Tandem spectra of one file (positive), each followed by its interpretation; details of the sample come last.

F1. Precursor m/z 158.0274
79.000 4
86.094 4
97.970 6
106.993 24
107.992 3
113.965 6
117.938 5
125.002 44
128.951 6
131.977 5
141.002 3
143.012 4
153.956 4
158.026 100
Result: Best ion formula, uncertain: C6H8NO2S+. The call may need more than this one scan. Observed at 0.8 min.

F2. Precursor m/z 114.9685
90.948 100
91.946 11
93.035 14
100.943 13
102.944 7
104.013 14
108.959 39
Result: Likely inorganic or metal-containing ion. Observed at 0.8 min.

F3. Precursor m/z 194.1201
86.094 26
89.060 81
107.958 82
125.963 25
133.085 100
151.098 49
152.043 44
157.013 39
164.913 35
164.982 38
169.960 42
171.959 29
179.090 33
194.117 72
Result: By mass alone: 89.060 C4H9O2+. Possible markers: 89.060 (polyethylene glycol unit). Observed at 1.0 min.

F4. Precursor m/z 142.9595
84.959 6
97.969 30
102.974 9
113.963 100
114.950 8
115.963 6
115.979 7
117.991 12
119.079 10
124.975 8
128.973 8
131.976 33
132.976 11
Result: Likely inorganic or metal-containing ion. Observed at 1.1 min.

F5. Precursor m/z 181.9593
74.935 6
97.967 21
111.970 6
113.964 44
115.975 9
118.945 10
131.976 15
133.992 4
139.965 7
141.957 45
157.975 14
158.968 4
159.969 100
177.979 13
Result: Likely inorganic or metal-containing ion. Observed at 1.2 min.

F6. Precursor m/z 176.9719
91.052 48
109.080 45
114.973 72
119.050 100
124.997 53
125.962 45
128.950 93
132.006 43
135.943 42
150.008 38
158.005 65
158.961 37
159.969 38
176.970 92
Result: Best ion formula, uncertain: CH7O6P2+. Much of the strong signal is not assigned to this ion. Observed at 1.2 min.

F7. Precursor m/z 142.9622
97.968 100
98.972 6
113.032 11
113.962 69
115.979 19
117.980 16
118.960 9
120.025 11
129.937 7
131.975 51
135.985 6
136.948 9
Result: Likely inorganic or metal-containing ion. Observed at 1.4 min.

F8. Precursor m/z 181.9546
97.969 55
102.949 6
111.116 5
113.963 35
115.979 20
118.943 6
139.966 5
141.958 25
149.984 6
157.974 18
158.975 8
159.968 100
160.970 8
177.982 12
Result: Likely inorganic or metal-containing ion. Observed at 1.5 min.

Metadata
Organism or sample type: Homo sapiens
Instrument: maXis impact HD
Study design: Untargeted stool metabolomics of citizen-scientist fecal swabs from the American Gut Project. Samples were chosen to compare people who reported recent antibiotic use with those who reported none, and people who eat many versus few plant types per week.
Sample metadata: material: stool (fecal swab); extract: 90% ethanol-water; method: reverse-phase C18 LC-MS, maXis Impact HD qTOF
Title: American Gut Phase 1 - Metabolomics
Keywords: human, stool, fecal, metabolome
